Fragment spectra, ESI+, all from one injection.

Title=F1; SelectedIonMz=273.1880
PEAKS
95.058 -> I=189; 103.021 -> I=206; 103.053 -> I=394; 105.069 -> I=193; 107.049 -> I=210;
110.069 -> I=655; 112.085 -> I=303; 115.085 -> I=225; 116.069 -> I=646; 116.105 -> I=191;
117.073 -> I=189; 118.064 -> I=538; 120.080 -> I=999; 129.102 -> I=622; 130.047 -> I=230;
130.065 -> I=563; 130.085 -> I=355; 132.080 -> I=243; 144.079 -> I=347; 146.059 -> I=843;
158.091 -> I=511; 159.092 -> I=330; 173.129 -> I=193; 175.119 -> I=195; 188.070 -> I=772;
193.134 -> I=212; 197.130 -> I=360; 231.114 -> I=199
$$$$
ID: Low-mass fragments fit 116.069 C5H10NO2+, 115.085 C5H11N2O+. tR 226 s.

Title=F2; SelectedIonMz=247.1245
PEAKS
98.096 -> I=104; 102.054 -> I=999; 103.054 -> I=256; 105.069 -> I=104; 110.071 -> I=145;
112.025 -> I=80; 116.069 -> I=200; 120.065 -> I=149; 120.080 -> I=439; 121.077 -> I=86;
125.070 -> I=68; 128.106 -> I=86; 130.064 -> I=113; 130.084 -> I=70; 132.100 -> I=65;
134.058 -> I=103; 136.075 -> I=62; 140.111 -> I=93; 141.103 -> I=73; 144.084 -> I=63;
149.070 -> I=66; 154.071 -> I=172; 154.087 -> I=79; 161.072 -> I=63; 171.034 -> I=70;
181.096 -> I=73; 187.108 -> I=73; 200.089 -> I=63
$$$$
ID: Formula candidates: C10H19N2O5+ (score 0.10, explains 93%). Low-mass fragments fit 141.103 C7H13N2O+, 116.069 C5H10NO2+, 102.054 C4H8NO2+, 98.096 C6H12N+. tR 227 s.

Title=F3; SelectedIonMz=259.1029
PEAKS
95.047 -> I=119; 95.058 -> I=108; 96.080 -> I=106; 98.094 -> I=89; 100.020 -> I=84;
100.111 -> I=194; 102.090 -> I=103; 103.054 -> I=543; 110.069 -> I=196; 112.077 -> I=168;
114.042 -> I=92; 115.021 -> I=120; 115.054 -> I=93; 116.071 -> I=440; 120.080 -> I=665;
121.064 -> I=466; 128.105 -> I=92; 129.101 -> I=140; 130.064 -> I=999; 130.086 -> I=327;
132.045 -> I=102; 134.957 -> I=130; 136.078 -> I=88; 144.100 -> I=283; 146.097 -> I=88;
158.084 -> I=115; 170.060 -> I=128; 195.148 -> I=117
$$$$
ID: Tentative composition C14H15N2O3+. This scan alone may not settle the call. tR 228 s.
Peak assignments: 95.047 C6H7O+; 95.058 C5H7N2+; 96.080 C6H10N+; 103.054 C8H7+; 112.077 C6H10NO+; 115.054 C9H7+; 116.071 C5H10NO2+; 120.080 C8H10N+; 121.064 C8H9O+; 130.064 C9H8N+; 132.045 C8H6NO+; 146.097 C10H12N+; 170.060 C11H8NO+ (C3H7NO2 lost)

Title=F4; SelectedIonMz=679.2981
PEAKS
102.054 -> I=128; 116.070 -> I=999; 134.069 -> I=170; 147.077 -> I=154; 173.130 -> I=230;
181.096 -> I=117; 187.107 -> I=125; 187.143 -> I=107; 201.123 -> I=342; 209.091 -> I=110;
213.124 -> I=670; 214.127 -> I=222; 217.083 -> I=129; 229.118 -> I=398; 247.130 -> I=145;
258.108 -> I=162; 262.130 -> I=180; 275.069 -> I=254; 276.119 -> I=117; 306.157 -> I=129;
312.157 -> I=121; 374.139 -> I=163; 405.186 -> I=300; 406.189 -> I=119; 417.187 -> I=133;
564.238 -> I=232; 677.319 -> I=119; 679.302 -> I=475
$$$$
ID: Tentative composition C32H44N6NaO9+. This ion alone may not settle the call. tR 233 s.
Peak assignments: 102.054 C4H8NO2+; 116.070 C5H10NO2+; 679.302 precursor

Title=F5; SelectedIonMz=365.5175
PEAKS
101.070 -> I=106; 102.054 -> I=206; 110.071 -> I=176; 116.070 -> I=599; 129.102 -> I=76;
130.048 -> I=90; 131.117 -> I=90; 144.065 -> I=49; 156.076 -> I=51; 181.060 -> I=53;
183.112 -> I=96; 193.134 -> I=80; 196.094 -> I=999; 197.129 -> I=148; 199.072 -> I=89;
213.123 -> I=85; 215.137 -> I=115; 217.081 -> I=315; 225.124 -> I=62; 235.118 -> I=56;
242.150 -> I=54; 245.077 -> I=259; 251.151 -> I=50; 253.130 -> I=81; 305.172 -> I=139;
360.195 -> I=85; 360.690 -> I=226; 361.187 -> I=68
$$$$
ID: Low-mass fragments fit 116.070 C5H10NO2+, 102.054 C4H8NO2+, 101.070 C4H9N2O+. tR 238 s.

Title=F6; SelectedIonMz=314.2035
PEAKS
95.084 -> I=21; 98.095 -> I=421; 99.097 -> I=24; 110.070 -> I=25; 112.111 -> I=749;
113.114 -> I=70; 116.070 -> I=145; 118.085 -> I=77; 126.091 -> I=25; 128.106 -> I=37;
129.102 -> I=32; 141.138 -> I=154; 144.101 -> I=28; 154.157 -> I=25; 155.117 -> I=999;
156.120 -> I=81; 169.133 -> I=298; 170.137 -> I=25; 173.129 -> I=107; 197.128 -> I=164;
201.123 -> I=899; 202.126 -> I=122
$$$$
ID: Likely formula C15H27N3O4 ([M+H]+, ion C15H28N3O4+). Likely class: Carboxylic acids and derivatives. tR 240 s.
Peak assignments: 98.095 C6H12N+; 112.111 C7H14N+; 116.070 C5H10NO2+; 118.085 C5H12NO2+; 141.138 C8H17N2+; 155.117 C8H15N2O+; 169.133 C9H17N2O+; 173.129 C8H17N2O2+; 197.128 C10H17N2O2+; 201.123 C9H17N2O3+

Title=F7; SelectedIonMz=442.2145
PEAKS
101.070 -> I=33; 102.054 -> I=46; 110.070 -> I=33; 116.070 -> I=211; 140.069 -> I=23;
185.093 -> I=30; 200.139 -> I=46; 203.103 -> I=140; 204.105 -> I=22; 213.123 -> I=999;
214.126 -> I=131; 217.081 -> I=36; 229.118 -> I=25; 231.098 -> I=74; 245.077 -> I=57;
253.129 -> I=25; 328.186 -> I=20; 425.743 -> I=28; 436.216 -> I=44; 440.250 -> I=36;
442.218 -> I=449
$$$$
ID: Formula candidates: C24H32N3O3S+ (score 0.16, explains 86%). Low-mass fragments fit 116.070 C5H10NO2+. tR 241 s.

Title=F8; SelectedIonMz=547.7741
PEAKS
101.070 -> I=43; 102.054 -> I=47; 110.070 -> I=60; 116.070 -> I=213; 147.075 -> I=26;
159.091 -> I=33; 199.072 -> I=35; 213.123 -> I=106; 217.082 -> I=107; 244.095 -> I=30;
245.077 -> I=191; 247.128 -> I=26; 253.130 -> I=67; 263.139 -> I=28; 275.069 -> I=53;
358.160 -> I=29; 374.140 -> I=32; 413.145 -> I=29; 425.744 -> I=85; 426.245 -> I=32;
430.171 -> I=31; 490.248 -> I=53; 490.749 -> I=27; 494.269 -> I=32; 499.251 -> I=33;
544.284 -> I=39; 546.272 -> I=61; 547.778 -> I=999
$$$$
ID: Low-mass fragments fit 116.070 C5H10NO2+, 102.054 C4H8NO2+, 101.070 C4H9N2O+. tR 242 s.

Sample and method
Species: Photorhabdus or Xenorhabdus
MS platform: impact
Study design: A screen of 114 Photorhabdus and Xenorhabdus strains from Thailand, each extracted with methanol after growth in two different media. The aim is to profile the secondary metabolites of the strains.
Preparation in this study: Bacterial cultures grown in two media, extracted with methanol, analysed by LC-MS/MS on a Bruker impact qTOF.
Material: bacterial culture extract
Method: Bruker impact qTOF LC-MS/MS
Extract: methanol
Dataset: PhotoXeno Thai screen
